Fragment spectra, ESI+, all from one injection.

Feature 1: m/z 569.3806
pico 105.0696 intens. 47 = C8H9+
pico 109.1011 intens. 39 = C8H13+
pico 119.0863 intens. 94 = C9H11+
pico 121.0998 intens. 98
pico 133.0992 intens. 72
pico 135.1157 intens. 73
pico 137.0929 intens. 36 = C7H14NaO+
pico 145.1018 intens. 105 = C11H13+
pico 146.1044 intens. 39
pico 147.1164 intens. 69 = C11H15+
pico 149.1327 intens. 40 = C11H17+
pico 156.0955 intens. 37
pico 157.1035 intens. 51
pico 159.1152 intens. 112
pico 173.1332 intens. 55 = C13H17+
pico 183.1165 intens. 52 = C14H15+
pico 185.1314 intens. 75 = C14H17+
pico 197.1310 intens. 105
pico 199.1470 intens. 53 = C15H19+
pico 205.1578 intens. 48 = C14H21O+
pico 211.1443 intens. 40
pico 221.1437 intens. 38
pico 235.1289 intens. 295
pico 236.1345 intens. 46
pico 291.1563 intens. 214 = C15H24NaO4+
pico 292.1591 intens. 54
pico 335.2558 intens. 97 = C19H36NaO3+
pico 569.3793 intens. 999 = precursor
Interpretation: C33H54NaO6+; most likely C33H54O6 as [M+Na]+. No structure assigned. (p = 0.95). Retention time: 483 s.

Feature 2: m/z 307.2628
pico 95.0858 intens. 999 = C7H11+
pico 105.0684 intens. 133
pico 107.0862 intens. 133 = C8H11+
pico 109.1004 intens. 428 = C8H13+
pico 119.0848 intens. 125 = C9H11+
pico 121.1008 intens. 369 = C9H13+
pico 123.1161 intens. 360 = C9H15+
pico 131.0845 intens. 175 = C10H11+
pico 133.1010 intens. 106 = C10H13+
pico 135.1161 intens. 158 = C10H15+
pico 137.1322 intens. 195 = C10H17+
pico 145.1016 intens. 148 = C11H13+
pico 147.1150 intens. 123
pico 149.1322 intens. 271 = C11H17+
pico 151.1503 intens. 100
pico 159.1158 intens. 77 = C12H15+
pico 161.1328 intens. 143 = C12H17+
pico 163.1121 intens. 95 = C11H15O+
pico 163.1535 intens. 74
pico 173.1336 intens. 201
pico 177.1245 intens. 73
pico 177.1647 intens. 167 = C13H21+
pico 187.1503 intens. 165
pico 191.1421 intens. 84 = C13H19O+
pico 217.1960 intens. 70 = C16H25+
pico 243.2105 intens. 221 = C18H27+
pico 261.2221 intens. 85 = C18H29O+
pico 307.2621 intens. 113 = precursor
Interpretation: C20H35O2+; most likely C20H34O2 as [M+H]+. No structure assigned. (p = 0.85). Retention time: 488 s.

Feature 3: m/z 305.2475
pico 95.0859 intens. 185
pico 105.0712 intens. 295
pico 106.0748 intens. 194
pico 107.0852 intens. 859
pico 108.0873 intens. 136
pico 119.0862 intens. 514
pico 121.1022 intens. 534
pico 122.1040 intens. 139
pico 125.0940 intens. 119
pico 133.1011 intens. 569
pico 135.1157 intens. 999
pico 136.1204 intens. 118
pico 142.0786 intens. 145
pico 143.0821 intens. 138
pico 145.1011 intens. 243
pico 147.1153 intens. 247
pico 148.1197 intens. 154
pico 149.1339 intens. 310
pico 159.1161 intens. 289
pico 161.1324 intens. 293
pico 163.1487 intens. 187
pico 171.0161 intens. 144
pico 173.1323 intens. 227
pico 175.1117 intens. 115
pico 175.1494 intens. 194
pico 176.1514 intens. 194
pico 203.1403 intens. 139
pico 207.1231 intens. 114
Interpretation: Composition C20H33O2+; not identified further. Retention time: 410 s.

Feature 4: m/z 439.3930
pico 95.0861 intens. 228 = C7H11+
pico 97.1005 intens. 173 = C7H13+
pico 105.0712 intens. 213
pico 107.0853 intens. 669 = C8H11+
pico 109.1005 intens. 200 = C8H13+
pico 119.0848 intens. 235 = C9H11+
pico 121.1006 intens. 558 = C9H13+
pico 123.1164 intens. 548 = C9H15+
pico 133.1007 intens. 587 = C10H13+
pico 135.1157 intens. 891
pico 145.1007 intens. 277 = C11H13+
pico 147.1165 intens. 709 = C11H15+
pico 149.1305 intens. 999
pico 159.1166 intens. 320 = C12H15+
pico 161.1332 intens. 633 = C12H17+
pico 163.1477 intens. 557 = C12H19+
pico 173.1293 intens. 341
pico 175.1473 intens. 563 = C13H19+
pico 177.1638 intens. 478 = C13H21+
pico 187.1460 intens. 311
pico 189.1629 intens. 526 = C14H21+
pico 199.1470 intens. 290
pico 203.1793 intens. 274 = C15H23+
pico 205.1969 intens. 275
pico 215.1811 intens. 433
pico 231.2117 intens. 276 = C17H27+
pico 245.2274 intens. 208 = C18H29+
pico 421.3858 intens. 180
Interpretation: Composition C31H51O+; not identified further. (p = 1.00). Retention time: 535 s.

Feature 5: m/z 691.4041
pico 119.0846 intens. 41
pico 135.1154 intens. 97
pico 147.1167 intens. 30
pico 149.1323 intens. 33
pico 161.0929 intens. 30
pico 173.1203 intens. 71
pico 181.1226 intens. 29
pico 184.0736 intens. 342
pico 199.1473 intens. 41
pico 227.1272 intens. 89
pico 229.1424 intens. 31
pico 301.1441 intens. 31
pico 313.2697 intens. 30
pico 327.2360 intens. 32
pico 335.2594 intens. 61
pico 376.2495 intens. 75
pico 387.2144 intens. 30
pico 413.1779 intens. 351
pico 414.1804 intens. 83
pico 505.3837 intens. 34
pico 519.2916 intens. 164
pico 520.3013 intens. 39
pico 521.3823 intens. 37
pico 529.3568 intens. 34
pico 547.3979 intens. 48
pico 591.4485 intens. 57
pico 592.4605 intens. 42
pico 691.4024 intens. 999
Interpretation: By mass alone: 149.1323 C11H17+, 147.1167 C11H15+, 119.0846 C9H11+. No formula scored well. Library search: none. Retention time: 412 s.

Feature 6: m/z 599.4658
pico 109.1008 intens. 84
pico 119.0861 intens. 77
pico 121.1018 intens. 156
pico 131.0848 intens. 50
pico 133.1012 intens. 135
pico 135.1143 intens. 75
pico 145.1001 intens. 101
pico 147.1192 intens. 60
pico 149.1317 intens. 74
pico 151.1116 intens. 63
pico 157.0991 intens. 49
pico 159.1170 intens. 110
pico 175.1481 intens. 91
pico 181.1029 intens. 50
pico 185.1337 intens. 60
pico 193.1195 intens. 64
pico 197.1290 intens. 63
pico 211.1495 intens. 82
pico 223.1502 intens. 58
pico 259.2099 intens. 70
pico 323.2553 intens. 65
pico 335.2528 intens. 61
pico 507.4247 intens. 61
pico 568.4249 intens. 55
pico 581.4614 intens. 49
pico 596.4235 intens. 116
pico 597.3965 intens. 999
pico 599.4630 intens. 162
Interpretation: Ion formula probably C38H63O5+. Retention time: 485 s.

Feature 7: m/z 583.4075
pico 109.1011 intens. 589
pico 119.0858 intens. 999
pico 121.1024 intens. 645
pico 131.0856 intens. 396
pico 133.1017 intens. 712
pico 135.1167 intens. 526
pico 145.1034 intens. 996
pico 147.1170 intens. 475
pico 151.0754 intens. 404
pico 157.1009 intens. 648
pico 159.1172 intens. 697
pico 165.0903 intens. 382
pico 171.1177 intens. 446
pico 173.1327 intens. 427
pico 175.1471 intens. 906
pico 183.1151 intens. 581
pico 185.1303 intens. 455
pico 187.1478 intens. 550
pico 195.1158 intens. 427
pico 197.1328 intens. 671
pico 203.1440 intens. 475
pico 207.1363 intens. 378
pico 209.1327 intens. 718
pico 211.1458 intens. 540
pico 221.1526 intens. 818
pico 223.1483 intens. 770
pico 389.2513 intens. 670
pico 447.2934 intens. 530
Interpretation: By mass alone: 173.1327 C13H17+, 159.1172 C12H15+, 157.1009 C12H13+, 147.1170 C11H15+, 135.1167 C10H15+, 133.1017 C10H13+, 131.0856 C10H11+, 119.0858 C9H11+, 109.1011 C8H13+. No formula scored well. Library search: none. Retention time: 446 s.

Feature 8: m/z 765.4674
pico 95.0837 intens. 44
pico 115.0436 intens. 55
pico 119.0860 intens. 49 = C9H11+
pico 120.9636 intens. 49
pico 135.1161 intens. 102 = C10H15+
pico 136.1213 intens. 54
pico 150.0984 intens. 42
pico 175.0310 intens. 46
pico 175.1131 intens. 63
pico 176.9981 intens. 50
pico 185.1299 intens. 51
pico 188.0874 intens. 48
pico 195.0036 intens. 999 = C3H9NaO6P+
pico 217.1249 intens. 45
pico 262.1483 intens. 67
pico 382.2255 intens. 51
pico 413.1875 intens. 52
pico 438.2738 intens. 50
pico 455.2084 intens. 67
pico 495.3463 intens. 48
pico 521.3132 intens. 50
pico 571.4650 intens. 51
pico 593.4519 intens. 115
pico 605.4612 intens. 47
pico 651.4653 intens. 59
pico 762.5872 intens. 219
pico 763.5883 intens. 141
pico 765.4615 intens. 48 = precursor
Interpretation: C40H71NaO10P+; most likely C40H71O10P as [M+Na]+. No structure assigned. (p = 0.82). Retention time: 637 s.

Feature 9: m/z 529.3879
pico 95.0855 intens. 258 = C7H11+
pico 97.0661 intens. 133
pico 105.0691 intens. 140 = C8H9+
pico 107.0860 intens. 676 = C8H11+
pico 111.0820 intens. 193
pico 115.0737 intens. 174
pico 117.0697 intens. 160 = C9H9+
pico 117.0917 intens. 237 = C6H13O2+
pico 119.0857 intens. 174 = C9H11+
pico 121.1024 intens. 541
pico 131.0848 intens. 171 = C10H11+
pico 133.1016 intens. 244 = C10H13+
pico 135.0770 intens. 148
pico 135.1170 intens. 240 = C10H15+
pico 136.1229 intens. 127
pico 145.1012 intens. 146 = C11H13+
pico 149.1328 intens. 474 = C11H17+
pico 150.1358 intens. 151
pico 157.1032 intens. 169
pico 159.1183 intens. 393
pico 161.1346 intens. 165
pico 173.1312 intens. 316
pico 175.1458 intens. 148
pico 195.1354 intens. 135
pico 211.1502 intens. 133
pico 261.2180 intens. 185
pico 437.3369 intens. 187
pico 529.3912 intens. 999 = precursor
Interpretation: Ion formula probably C33H53O5+. Retention time: 434 s.

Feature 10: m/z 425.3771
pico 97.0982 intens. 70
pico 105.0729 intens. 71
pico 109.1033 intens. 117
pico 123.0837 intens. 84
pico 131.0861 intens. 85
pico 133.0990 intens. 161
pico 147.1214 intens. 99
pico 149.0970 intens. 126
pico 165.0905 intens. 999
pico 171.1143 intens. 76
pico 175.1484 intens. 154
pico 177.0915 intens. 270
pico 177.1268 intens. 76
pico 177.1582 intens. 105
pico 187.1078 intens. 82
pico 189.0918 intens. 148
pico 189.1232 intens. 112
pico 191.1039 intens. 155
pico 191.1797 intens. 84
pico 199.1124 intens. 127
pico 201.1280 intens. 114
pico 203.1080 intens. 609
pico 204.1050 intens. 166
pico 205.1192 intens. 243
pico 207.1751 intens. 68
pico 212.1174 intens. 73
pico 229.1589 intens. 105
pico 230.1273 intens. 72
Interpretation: Ion formula probably C30H49O+. Much of the strong signal is not assigned to this ion. Retention time: 569 s.

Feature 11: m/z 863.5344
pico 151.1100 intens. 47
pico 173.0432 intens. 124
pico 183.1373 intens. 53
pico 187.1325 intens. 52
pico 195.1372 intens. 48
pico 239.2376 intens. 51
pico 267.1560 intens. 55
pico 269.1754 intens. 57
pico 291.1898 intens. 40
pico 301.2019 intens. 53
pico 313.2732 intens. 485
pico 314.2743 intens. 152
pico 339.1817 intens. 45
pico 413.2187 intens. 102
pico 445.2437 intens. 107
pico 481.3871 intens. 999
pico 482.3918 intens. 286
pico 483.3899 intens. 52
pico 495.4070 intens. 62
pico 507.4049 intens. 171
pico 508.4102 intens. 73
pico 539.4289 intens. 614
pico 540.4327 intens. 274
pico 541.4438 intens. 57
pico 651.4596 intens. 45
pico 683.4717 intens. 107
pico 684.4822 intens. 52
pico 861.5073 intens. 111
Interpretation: Losses from the precursor: C6H12O6 to 683.4717, C12H20O10 to 539.4289. No formula scored well. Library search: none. Retention time: 428 s.

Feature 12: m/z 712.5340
pico 119.0867 intens. 19
pico 131.0856 intens. 14
pico 133.1017 intens. 15
pico 145.1016 intens. 14
pico 231.2098 intens. 111 = C17H27+
pico 232.2122 intens. 20
pico 243.2102 intens. 67 = C18H27+
pico 244.2138 intens. 14
pico 248.2365 intens. 112 = C17H30N+
pico 249.2396 intens. 16
pico 254.2464 intens. 14
pico 260.2369 intens. 999 = C18H30N+
pico 261.2404 intens. 193
pico 262.2462 intens. 24
pico 272.2583 intens. 40
pico 277.1796 intens. 18
pico 278.2470 intens. 171 = C18H32NO+
pico 279.2505 intens. 28
pico 502.4589 intens. 29
pico 503.4655 intens. 13
pico 514.4608 intens. 67 = C34H60NO2+
pico 515.4637 intens. 29
pico 516.4765 intens. 31
pico 517.4777 intens. 12
pico 532.4713 intens. 99 = C34H62NO3+
pico 533.4731 intens. 42
pico 694.5197 intens. 19
pico 695.5288 intens. 13
Interpretation: Tentatively the lipid HexCer 34:3;O3 (C40H73NO9, [M+H]+). (p = 0.60). Retention time: 495 s.

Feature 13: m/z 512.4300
pico 95.0863 intens. 604 = C7H11+
pico 97.1009 intens. 143 = C7H13+
pico 109.1018 intens. 999 = C8H13+
pico 111.1174 intens. 122 = C8H15+
pico 119.0882 intens. 118
pico 123.1166 intens. 769 = C9H15+
pico 125.1347 intens. 135
pico 135.1159 intens. 130 = C10H15+
pico 137.1322 intens. 646 = C10H17+
pico 138.1347 intens. 205
pico 151.1513 intens. 454
pico 161.1361 intens. 100
pico 165.1610 intens. 96
pico 179.1810 intens. 187
pico 183.1730 intens. 186
pico 193.1935 intens. 214
pico 201.1621 intens. 95
pico 213.2211 intens. 193 = C14H29O+
pico 221.2256 intens. 155 = C16H29+
pico 235.2390 intens. 207
pico 267.2700 intens. 102
pico 293.2253 intens. 218
pico 305.3186 intens. 447 = C22H41+
pico 306.3241 intens. 274
pico 323.3338 intens. 811
pico 324.3323 intens. 191
pico 509.3647 intens. 106
pico 510.3496 intens. 228
Interpretation: Ion formula probably C30H58NO5+. (p = 0.83). Retention time: 492 s.

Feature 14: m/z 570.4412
pico 109.1011 intens. 999 = C8H13+
pico 119.0842 intens. 410
pico 121.1017 intens. 407 = C9H13+
pico 123.1163 intens. 831 = C9H15+
pico 131.0853 intens. 262 = C10H11+
pico 133.1002 intens. 590 = C10H13+
pico 143.0852 intens. 253 = C11H11+
pico 145.1005 intens. 772 = C11H13+
pico 147.1166 intens. 410 = C11H15+
pico 157.1009 intens. 461 = C12H13+
pico 159.1167 intens. 478 = C12H15+
pico 171.1174 intens. 425 = C13H15+
pico 173.1319 intens. 384 = C13H17+
pico 175.1471 intens. 225 = C13H19+
pico 177.1642 intens. 266 = C13H21+
pico 183.1157 intens. 419
pico 185.1306 intens. 395
pico 191.1424 intens. 281 = C13H19O+
pico 195.1153 intens. 210
pico 197.1308 intens. 662
pico 199.1466 intens. 390
pico 205.1585 intens. 666 = C14H21O+
pico 209.1308 intens. 315
pico 211.1473 intens. 450 = C16H19+
pico 212.1528 intens. 226
pico 213.1641 intens. 339 = C16H21+
pico 223.1475 intens. 268 = C17H19+
pico 335.2730 intens. 420 = C25H35+
Interpretation: Ion formula probably C38H56N3O+. (p = 0.51). Retention time: 578 s.

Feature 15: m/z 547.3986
pico 95.0854 intens. 191 = C7H11+
pico 105.0706 intens. 143 = C8H9+
pico 107.0860 intens. 311 = C8H11+
pico 119.0866 intens. 96
pico 121.1011 intens. 328 = C9H13+
pico 131.0851 intens. 122 = C10H11+
pico 133.0997 intens. 174
pico 135.1158 intens. 277 = C10H15+
pico 139.1123 intens. 107 = C9H15O+
pico 147.1181 intens. 250
pico 149.1321 intens. 867 = C11H17+
pico 150.1362 intens. 151
pico 159.1166 intens. 284 = C12H15+
pico 163.1478 intens. 188 = C12H19+
pico 173.1348 intens. 163
pico 177.1275 intens. 151 = C12H17O+
pico 193.1247 intens. 191
pico 195.1374 intens. 170 = C12H19O2+
pico 243.2095 intens. 100 = C18H27+
pico 261.2224 intens. 380 = C18H29O+
pico 267.1589 intens. 147 = C15H23O4+
pico 269.1742 intens. 779 = C15H25O4+
pico 270.1799 intens. 240
pico 335.2569 intens. 999 = C21H35O3+
pico 336.2583 intens. 180
pico 505.3364 intens. 101
pico 529.3937 intens. 379
pico 530.3922 intens. 130
Interpretation: Ion formula probably C33H55O6+. Retention time: 434 s.

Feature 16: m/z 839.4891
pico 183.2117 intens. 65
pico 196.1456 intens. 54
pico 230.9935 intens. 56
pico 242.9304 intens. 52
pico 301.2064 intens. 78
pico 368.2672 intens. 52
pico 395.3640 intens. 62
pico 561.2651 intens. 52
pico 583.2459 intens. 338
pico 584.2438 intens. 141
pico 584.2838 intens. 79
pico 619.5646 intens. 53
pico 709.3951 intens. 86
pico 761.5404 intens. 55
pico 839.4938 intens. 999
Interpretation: Ion formula probably C46H72NaO12+. Retention time: 665 s.

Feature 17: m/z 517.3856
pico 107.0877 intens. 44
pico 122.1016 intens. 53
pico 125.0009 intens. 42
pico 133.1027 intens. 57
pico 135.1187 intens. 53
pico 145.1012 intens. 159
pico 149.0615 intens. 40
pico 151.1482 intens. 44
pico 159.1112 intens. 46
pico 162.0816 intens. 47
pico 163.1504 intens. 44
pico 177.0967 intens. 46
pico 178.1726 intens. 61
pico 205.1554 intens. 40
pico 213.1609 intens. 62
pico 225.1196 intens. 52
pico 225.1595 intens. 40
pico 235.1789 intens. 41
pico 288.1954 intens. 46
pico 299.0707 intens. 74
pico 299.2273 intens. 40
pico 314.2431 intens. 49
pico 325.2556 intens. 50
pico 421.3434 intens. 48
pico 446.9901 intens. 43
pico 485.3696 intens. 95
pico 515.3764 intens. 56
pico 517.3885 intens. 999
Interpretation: By mass alone: 151.1482 C11H19+, 145.1012 C11H13+. No formula scored well. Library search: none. Retention time: 490 s.

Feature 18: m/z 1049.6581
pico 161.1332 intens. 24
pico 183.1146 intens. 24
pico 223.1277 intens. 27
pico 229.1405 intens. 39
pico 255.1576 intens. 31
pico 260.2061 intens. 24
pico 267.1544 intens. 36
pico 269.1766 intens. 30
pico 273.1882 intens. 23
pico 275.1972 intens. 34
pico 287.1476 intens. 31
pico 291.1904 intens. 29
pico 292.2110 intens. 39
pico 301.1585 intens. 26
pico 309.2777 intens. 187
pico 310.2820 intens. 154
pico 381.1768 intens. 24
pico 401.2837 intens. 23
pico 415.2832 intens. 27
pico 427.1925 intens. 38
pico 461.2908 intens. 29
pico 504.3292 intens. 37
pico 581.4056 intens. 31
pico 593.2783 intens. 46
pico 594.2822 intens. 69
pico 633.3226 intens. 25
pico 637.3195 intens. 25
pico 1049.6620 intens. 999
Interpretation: By mass alone: 161.1332 C12H17+. No formula scored well. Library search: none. Retention time: 452 s.

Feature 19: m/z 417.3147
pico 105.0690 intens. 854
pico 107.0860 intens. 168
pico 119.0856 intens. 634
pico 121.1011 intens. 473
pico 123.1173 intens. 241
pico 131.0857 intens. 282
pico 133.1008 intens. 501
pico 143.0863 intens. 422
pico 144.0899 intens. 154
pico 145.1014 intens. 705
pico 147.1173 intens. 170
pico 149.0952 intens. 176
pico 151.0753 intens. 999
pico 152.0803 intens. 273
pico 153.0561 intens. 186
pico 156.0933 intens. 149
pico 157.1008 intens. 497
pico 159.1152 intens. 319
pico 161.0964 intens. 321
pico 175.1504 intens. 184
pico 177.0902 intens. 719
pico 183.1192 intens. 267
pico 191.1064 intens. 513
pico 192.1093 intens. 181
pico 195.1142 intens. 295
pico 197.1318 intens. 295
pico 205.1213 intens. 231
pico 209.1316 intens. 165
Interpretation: By mass alone: 157.1008 C12H13+, 147.1173 C11H15+, 145.1014 C11H13+, 133.1008 C10H13+, 131.0857 C10H11+, 123.1173 C9H15+, 121.1011 C9H13+, 119.0856 C9H11+, 107.0860 C8H11+. No formula scored well. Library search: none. Retention time: 533 s.

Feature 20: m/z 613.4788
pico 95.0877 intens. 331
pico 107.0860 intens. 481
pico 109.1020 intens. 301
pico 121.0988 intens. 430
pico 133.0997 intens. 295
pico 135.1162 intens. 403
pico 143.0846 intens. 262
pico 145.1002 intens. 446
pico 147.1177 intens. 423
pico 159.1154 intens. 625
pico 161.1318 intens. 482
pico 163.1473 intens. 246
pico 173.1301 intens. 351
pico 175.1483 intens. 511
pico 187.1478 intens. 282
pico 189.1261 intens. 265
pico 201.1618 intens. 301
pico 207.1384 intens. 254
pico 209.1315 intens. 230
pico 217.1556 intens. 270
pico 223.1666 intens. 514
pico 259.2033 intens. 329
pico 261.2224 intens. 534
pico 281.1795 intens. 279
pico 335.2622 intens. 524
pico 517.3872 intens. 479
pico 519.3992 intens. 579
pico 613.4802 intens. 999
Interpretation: Composition C39H65O5+; not identified further. A better scan would help confirm this. Retention time: 475 s.

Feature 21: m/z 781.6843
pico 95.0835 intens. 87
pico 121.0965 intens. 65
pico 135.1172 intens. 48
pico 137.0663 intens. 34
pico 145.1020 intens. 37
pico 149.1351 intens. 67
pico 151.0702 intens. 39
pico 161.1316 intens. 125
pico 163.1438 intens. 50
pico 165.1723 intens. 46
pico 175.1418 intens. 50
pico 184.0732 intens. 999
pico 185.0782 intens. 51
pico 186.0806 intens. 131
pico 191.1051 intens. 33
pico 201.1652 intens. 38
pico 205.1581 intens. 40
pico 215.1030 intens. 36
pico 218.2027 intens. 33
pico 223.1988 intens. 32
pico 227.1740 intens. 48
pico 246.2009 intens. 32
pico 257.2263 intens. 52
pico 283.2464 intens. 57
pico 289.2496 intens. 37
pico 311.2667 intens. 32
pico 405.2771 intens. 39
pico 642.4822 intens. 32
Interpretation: By mass alone: 161.1316 C12H17+, 121.0965 C4H13N2O2+. No formula scored well. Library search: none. Retention time: 706 s.

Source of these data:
Organism: Acer (maple)
Instrument: maXis
Sample metadata: extract: dichloromethane-methanol (2:1); method: C18 reversed phase LC, maXis Q-TOF, ESI positive; material: maple leaves
Project: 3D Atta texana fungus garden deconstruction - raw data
